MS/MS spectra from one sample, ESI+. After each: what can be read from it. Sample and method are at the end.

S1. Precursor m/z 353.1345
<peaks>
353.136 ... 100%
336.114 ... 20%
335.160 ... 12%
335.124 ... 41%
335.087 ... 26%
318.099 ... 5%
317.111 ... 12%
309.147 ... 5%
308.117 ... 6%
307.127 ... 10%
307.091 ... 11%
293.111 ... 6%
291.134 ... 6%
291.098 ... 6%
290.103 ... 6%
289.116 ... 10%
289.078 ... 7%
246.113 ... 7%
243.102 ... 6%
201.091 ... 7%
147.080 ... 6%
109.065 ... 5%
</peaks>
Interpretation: Best ion formula, uncertain: C16H21N2O7+. Retention time: 1.0 min.
Fragment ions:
  m/z 353.136 C16H21N2O7+ (precursor)
  m/z 335.124 C16H19N2O6+ loss of H2O
  m/z 318.099 C16H16NO6+ loss of H2O + NH3
  m/z 291.134 C15H19N2O4+ loss of CH2O3
  m/z 291.098 C14H15N2O5+ loss of C2H6O2
  m/z 290.103 C15H16NO5+ loss of CH5NO2
  m/z 289.116 C12H19NO7+•
  m/z 246.113 C14H16NO3+ loss of C2H5NO4
  m/z 243.102 C15H15O3+ loss of CH6N2O4
  m/z 201.091 C13H13O2+ loss of C3H8N2O5
  m/z 147.080 C10H11O+
  m/z 109.065 C7H9O+

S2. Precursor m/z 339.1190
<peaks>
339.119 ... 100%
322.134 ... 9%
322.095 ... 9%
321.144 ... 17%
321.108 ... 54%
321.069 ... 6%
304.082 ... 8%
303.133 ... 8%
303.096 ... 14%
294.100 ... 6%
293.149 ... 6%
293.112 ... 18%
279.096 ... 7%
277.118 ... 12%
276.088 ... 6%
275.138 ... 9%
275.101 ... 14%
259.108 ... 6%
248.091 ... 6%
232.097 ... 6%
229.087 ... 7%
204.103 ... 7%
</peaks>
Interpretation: Likely formula C15H18N2O7 ([M+H]+, ion C15H19N2O7+). Retention time: 1.0 min.

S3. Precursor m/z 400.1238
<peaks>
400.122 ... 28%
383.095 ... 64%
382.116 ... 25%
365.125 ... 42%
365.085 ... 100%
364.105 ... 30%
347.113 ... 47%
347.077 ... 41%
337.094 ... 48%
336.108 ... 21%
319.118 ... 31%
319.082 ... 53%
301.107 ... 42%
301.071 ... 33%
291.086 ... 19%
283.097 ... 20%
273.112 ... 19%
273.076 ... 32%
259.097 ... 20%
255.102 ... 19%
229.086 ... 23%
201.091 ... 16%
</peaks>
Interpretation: Best ion formula, uncertain: C17H22NO10+. Retention time: 1.0 min.
Fragment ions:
  m/z 400.122 C17H22NO10+ (precursor)
  m/z 364.105 C17H18NO8+ loss of 2 H2O
  m/z 347.077 C17H15O8+ loss of 2 H2O + NH3
  m/z 337.094 C16H17O8+ loss of CH5NO2
  m/z 336.108 C16H18NO7+ loss of CH2O2 + H2O
  m/z 319.082 C16H15O7+ loss of CH7NO3
  m/z 301.071 C16H13O6+ loss of CH9NO4
  m/z 291.086 C15H15O6+ loss of C2H7NO4
  m/z 273.112 C16H17O4+ loss of CH5NO6
  m/z 273.076 C15H13O5+ loss of C2H9NO5
  m/z 259.097 C15H15O4+ loss of C2H7NO6
  m/z 255.102 C16H15O3+ loss of CH7NO7
  m/z 229.086 C14H13O3+ loss of C3H9NO7
  m/z 201.091 C13H13O2+ loss of C4H9NO8

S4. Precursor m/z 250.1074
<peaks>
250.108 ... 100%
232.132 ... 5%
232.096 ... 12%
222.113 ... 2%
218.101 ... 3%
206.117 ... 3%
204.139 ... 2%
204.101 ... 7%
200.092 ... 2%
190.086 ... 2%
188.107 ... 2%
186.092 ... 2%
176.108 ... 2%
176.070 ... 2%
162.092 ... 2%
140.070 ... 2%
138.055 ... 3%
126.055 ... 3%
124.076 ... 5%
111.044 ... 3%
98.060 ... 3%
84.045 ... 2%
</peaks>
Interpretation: Composition C13H16NO4+; not identified further. Retention time: 1.1 min.
Fragment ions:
  m/z 250.108 C13H16NO4+ (precursor)
  m/z 222.113 C12H16NO3+ loss of CO
  m/z 200.092 C9H14NO4+ loss of C4H2
  m/z 190.086 C11H12NO2+ loss of C2H4O2
  m/z 188.107 C12H14NO+ loss of CH2O3
  m/z 186.092 C12H12NO+ loss of CH2O2 + H2O
  m/z 176.108 C11H14NO+ loss of C2H2O3
  m/z 176.070 C10H10NO2+ loss of C3H6O2
  m/z 162.092 C10H12NO+ loss of C3H4O3
  m/z 140.070 C7H10NO2+ loss of C6H6O2
  m/z 138.055 C7H8NO2+ loss of C6H8O2
  m/z 126.055 C6H8NO2+ loss of C7H8O2
  m/z 124.076 C7H10NO+ loss of C6H6O3
  m/z 111.044 C6H7O2+ loss of C7H9NO2
  m/z 98.060 C5H8NO+ loss of C8H8O3
  m/z 84.045 C4H6NO+ loss of C9H10O3

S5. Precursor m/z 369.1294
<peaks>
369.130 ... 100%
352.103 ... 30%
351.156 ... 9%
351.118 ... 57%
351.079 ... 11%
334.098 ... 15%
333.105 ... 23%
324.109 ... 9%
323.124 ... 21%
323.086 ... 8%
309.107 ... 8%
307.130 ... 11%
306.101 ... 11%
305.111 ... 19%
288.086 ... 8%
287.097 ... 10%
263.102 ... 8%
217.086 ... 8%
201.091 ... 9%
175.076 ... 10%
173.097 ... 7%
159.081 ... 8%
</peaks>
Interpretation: Best ion formula, uncertain: C16H21N2O8+. This scan alone may not settle the call. Retention time: 0.9 min.
Fragment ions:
  m/z 369.130 C16H21N2O8+ (precursor)
  m/z 352.103 C16H18NO8+ loss of NH3
  m/z 324.109 C15H18NO7+ loss of CH3NO
  m/z 323.124 C15H19N2O6+ loss of CH2O2
  m/z 307.130 C15H19N2O5+ loss of CH2O3
  m/z 305.111 C12H19NO8+•
  m/z 217.086 C13H13O3+ loss of C3H8N2O5
  m/z 201.091 C13H13O2+ loss of C3H8N2O6
  m/z 175.076 C11H11O2+ loss of C5H10N2O6
  m/z 173.097 C12H13O+ loss of C4H8N2O7
  m/z 159.081 C11H11O+

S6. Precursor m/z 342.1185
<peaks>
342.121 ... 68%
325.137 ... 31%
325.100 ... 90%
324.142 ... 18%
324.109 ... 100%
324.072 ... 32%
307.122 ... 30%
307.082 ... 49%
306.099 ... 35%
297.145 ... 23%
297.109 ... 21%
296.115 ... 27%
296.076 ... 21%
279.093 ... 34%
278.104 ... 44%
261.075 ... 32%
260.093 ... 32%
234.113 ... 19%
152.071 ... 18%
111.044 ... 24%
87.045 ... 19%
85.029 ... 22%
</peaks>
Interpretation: Likely formula C15H19NO8 ([M+H]+, ion C15H20NO8+). Retention time: 1.1 min.
Fragment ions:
  m/z 342.121 C15H20NO8+ (precursor)
  m/z 324.109 C15H18NO7+ loss of H2O
  m/z 307.082 C15H15O7+ loss of H2O + NH3
  m/z 296.076 C13H14NO7+ loss of C2H6O
  m/z 278.104 C14H16NO5+ loss of CH2O2 + H2O
  m/z 260.093 C14H14NO4+ loss of CH6O4
  m/z 234.113 C13H16NO3+ loss of C2H4O5
  m/z 152.071 C8H10NO2+ loss of C7H10O6
  m/z 111.044 C6H7O2+
  m/z 87.045 C4H7O2+
  m/z 85.029 C4H5O2+

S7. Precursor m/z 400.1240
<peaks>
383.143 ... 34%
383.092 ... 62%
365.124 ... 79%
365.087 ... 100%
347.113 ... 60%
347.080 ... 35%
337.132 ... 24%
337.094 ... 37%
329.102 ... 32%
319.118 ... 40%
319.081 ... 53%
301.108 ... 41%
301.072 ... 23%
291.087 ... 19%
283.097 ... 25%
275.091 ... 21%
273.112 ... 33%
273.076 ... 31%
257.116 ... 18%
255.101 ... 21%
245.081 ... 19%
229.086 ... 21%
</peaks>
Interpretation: Best ion formula, uncertain: C17H22NO10+. Retention time: 0.7 min.

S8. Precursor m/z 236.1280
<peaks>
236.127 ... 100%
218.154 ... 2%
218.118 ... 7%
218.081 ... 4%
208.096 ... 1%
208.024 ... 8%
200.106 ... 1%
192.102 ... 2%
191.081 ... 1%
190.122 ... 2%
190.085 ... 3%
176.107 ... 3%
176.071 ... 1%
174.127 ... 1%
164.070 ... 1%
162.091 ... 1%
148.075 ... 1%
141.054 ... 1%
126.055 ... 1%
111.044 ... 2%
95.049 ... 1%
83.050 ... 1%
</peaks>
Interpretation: Composition C13H18NO3+; not identified further. This scan alone may not settle the call. Retention time: 1.0 min.

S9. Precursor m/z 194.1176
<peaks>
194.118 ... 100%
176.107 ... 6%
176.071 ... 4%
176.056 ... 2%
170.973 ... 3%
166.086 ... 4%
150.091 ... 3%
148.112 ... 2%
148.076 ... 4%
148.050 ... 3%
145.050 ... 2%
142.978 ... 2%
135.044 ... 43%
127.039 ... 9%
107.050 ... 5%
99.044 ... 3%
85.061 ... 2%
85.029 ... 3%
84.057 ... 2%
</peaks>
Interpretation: Likely formula C11H15NO2 ([M+H]+, ion C11H16NO2+). Retention time: 1.0 min.
Fragment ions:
  m/z 194.118 C11H16NO2+ (precursor)
  m/z 176.107 C11H14NO+ loss of H2O
  m/z 166.086 C9H12NO2+ loss of C2H4
  m/z 150.091 C9H12NO+ loss of C2H4O
  m/z 148.112 C10H14N+ loss of CH2O2
  m/z 148.076 C9H10NO+ loss of C2H6O
  m/z 135.044 C8H7O2+ loss of C3H9N
  m/z 107.050 C7H7O+ loss of C4H9NO
  m/z 99.044 C5H7O2+ loss of C6H9N
  m/z 85.029 C4H5O2+ loss of C7H11N
Ranked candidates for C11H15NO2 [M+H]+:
  2-phenyl-2-(propylamino)acetic acid, CCCNC(C(=O)O)c1ccccc1: 0.13
  2-phenyl-2-(trimethylazaniumyl)acetate, C[N+](C)(C)C(C(=O)[O-])c1ccccc1: 0.07
  something else: 0.80

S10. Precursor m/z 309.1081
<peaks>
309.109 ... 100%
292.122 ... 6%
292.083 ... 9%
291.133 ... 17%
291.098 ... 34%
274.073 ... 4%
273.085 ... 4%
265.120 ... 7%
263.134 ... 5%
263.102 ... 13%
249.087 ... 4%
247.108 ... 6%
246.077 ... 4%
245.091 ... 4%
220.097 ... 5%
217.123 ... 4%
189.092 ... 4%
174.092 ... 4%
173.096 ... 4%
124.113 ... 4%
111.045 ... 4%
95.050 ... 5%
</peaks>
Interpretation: Likely formula C14H16N2O6 ([M+H]+, ion C14H17N2O6+). Retention time: 0.9 min.
Fragment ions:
  m/z 309.109 C14H17N2O6+ (precursor)
  m/z 292.083 C14H14NO6+ loss of NH3
  m/z 291.098 C14H15N2O5+ loss of H2O
  m/z 274.073 C14H12NO5+ loss of H2O + NH3
  m/z 265.120 C13H17N2O4+ loss of CO2
  m/z 263.102 C13H15N2O4+ loss of CH2O2
  m/z 249.087 C12H13N2O4+ loss of C2H4O2
  m/z 247.108 C13H15N2O3+ loss of CH2O3
  m/z 246.077 C13H12NO4+ loss of CH5NO2
  m/z 245.091 C10H15NO6+•
  m/z 220.097 C12H14NO3+ loss of C2H3NO3
  m/z 189.092 C12H13O2+ loss of C2H4N2O4
  m/z 174.092 C11H12NO+ loss of C3H5NO5
  m/z 173.096 C12H13O+ loss of C2H4N2O5
  m/z 124.113 C8H14N+ loss of C6H3NO6
  m/z 111.045 C6H7O2+ loss of C8H10N2O4
  m/z 95.050 C6H7O+
Ranked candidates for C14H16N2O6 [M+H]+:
  Indicaxanthin, O=C([O-])C1=CC(=CC=[N+]2CCCC2C(=O)O)CC(C(=O)O)N1: 0.10
  something else: 0.90

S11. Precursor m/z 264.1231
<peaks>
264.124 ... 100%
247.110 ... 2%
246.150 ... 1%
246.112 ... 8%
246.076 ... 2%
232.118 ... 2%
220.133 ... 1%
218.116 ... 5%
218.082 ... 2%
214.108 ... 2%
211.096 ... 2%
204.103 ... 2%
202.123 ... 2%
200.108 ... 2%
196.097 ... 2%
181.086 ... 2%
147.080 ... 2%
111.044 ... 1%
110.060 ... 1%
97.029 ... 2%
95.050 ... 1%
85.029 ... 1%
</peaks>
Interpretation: Composition C14H18NO4+; not identified further. Retention time: 0.9 min.
Fragment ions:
  m/z 264.124 C14H18NO4+ (precursor)
  m/z 218.082 C12H12NO3+ loss of C2H6O
  m/z 214.108 C10H16NO4+ loss of C4H2
  m/z 211.096 C11H15O4+ loss of C3H3N
  m/z 204.103 C12H14NO2+ loss of C2H4O2
  m/z 202.123 C13H16NO+ loss of CH2O3
  m/z 200.108 C13H14NO+ loss of CH2O2 + H2O
  m/z 196.097 C10H14NO3+ loss of C4H4O
  m/z 181.086 C10H13O3+ loss of C4H5NO
  m/z 147.080 C10H11O+ loss of C4H7NO3
  m/z 111.044 C6H7O2+ loss of C8H11NO2
  m/z 110.060 C6H8NO+ loss of C8H10O3
  m/z 97.029 C5H5O2+ loss of C9H13NO2
  m/z 95.050 C6H7O+ loss of C8H11NO3
  m/z 85.029 C4H5O2+ loss of C10H13NO2

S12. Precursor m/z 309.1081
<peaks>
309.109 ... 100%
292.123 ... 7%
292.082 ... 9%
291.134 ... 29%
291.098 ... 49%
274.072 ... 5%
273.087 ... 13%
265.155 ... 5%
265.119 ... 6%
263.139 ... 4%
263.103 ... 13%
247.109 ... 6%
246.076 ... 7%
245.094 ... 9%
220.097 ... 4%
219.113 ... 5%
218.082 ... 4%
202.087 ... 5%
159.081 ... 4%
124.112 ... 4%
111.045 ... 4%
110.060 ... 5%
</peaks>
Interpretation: Likely formula C14H16N2O6 ([M+H]+, ion C14H17N2O6+). Retention time: 1.1 min.
Fragment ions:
  m/z 309.109 C14H17N2O6+ (precursor)
  m/z 292.082 C14H14NO6+ loss of NH3
  m/z 291.098 C14H15N2O5+ loss of H2O
  m/z 274.072 C14H12NO5+ loss of H2O + NH3
  m/z 273.087 C14H13N2O4+ loss of 2 H2O
  m/z 265.119 C13H17N2O4+ loss of CO2
  m/z 263.103 C13H15N2O4+ loss of CH2O2
  m/z 247.109 C13H15N2O3+ loss of CH2O3
  m/z 246.076 C13H12NO4+ loss of CH5NO2
  m/z 220.097 C12H14NO3+ loss of C2H3NO3
  m/z 219.113 C12H15N2O2+ loss of C2H2O4
  m/z 218.082 C12H12NO3+ loss of C2H5NO3
  m/z 202.087 C12H12NO2+ loss of C2H5NO4
  m/z 159.081 C11H11O+ loss of C3H6N2O5
  m/z 124.112 C8H14N+ loss of C6H3NO6
  m/z 111.045 C6H7O2+ loss of C8H10N2O4
  m/z 110.060 C6H8NO+ loss of C8H9NO5
Ranked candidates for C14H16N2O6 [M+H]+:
  Indicaxanthin, O=C([O-])C1=CC(=CC=[N+]2CCCC2C(=O)O)CC(C(=O)O)N1: 0.10
  something else: 0.90

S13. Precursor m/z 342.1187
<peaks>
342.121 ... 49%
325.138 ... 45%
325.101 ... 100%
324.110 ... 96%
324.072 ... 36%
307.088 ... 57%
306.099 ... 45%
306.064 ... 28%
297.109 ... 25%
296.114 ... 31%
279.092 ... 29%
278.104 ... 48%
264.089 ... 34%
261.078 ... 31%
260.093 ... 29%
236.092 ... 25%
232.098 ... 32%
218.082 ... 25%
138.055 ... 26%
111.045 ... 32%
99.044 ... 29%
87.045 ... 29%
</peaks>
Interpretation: Likely formula C15H19NO8 ([M+H]+, ion C15H20NO8+). Retention time: 1.0 min.
Fragment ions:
  m/z 342.121 C15H20NO8+ (precursor)
  m/z 306.099 C15H16NO6+ loss of 2 H2O
  m/z 296.114 C14H18NO6+ loss of CH2O2
  m/z 278.104 C14H16NO5+ loss of CH2O2 + H2O
  m/z 260.093 C14H14NO4+ loss of CH6O4
  m/z 236.092 C12H14NO4+ loss of C3H6O4
  m/z 232.098 C13H14NO3+ loss of C2H6O5
  m/z 218.082 C12H12NO3+ loss of C3H8O5
  m/z 138.055 C7H8NO2+
  m/z 111.045 C6H7O2+
  m/z 99.044 C5H7O2+
  m/z 87.045 C4H7O2+

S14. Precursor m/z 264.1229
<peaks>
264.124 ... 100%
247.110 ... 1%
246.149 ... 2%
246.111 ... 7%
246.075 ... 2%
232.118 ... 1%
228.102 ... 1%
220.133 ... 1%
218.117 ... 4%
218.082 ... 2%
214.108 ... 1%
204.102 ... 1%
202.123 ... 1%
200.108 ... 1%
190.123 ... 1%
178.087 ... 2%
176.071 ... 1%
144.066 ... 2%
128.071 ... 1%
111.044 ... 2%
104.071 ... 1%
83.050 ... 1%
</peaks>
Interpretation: Likely formula C14H17NO4 ([M+H]+, ion C14H18NO4+). Retention time: 1.0 min.
Fragment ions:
  m/z 264.124 C14H18NO4+ (precursor)
  m/z 228.102 C14H14NO2+ loss of 2 H2O
  m/z 218.082 C12H12NO3+ loss of C2H6O
  m/z 214.108 C10H16NO4+ loss of C4H2
  m/z 204.102 C12H14NO2+ loss of C2H4O2
  m/z 202.123 C13H16NO+ loss of CH2O3
  m/z 200.108 C13H14NO+ loss of CH2O2 + H2O
  m/z 190.123 C12H16NO+ loss of C2H2O3
  m/z 178.087 C10H12NO2+ loss of C4H6O2
  m/z 176.071 C10H10NO2+ loss of C4H8O2
  m/z 144.066 C6H10NO3+ loss of C8H8O
  m/z 128.071 C6H10NO2+ loss of C8H8O2
  m/z 111.044 C6H7O2+ loss of C8H11NO2
  m/z 104.071 C4H10NO2+ loss of C10H8O2
  m/z 83.050 C5H7O+ loss of C9H11NO3

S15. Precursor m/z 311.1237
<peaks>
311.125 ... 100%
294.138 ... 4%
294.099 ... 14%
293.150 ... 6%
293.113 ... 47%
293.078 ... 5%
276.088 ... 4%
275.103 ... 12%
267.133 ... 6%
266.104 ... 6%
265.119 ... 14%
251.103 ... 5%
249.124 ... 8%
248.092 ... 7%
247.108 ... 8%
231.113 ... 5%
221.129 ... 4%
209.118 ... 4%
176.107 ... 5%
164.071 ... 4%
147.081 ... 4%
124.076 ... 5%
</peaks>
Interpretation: Likely formula C14H18N2O6 ([M+H]+, ion C14H19N2O6+). Retention time: 1.0 min.
Fragment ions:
  m/z 311.125 C14H19N2O6+ (precursor)
  m/z 294.099 C14H16NO6+ loss of NH3
  m/z 293.113 C14H17N2O5+ loss of H2O
  m/z 276.088 C14H14NO5+ loss of H2O + NH3
  m/z 275.103 C14H15N2O4+ loss of 2 H2O
  m/z 266.104 C13H16NO5+ loss of CH3NO
  m/z 265.119 C13H17N2O4+ loss of CH2O2
  m/z 251.103 C12H15N2O4+ loss of C2H4O2
  m/z 249.124 C13H17N2O3+ loss of CH2O3
  m/z 248.092 C13H14NO4+ loss of CH5NO2
  m/z 247.108 C13H15N2O3+ loss of CH2O2 + H2O
  m/z 231.113 C13H15N2O2+ loss of CH4O4
  m/z 221.129 C12H17N2O2+ loss of C2H2O4
  m/z 209.118 C12H17O3+ loss of C2H2N2O3
  m/z 176.107 C11H14NO+ loss of C3H5NO5
  m/z 164.071 C9H10NO2+ loss of C5H9NO4
  m/z 147.081 C10H11O+ loss of C4H8N2O5
  m/z 124.076 C7H10NO+ loss of C7H9NO5

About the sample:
Source given for the study: environmental samples
Mass spectrometer: Q Exactive
Preparation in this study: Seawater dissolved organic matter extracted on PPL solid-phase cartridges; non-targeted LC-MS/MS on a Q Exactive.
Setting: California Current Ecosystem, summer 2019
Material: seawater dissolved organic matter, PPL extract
Extract: PPL solid-phase extraction
Dataset: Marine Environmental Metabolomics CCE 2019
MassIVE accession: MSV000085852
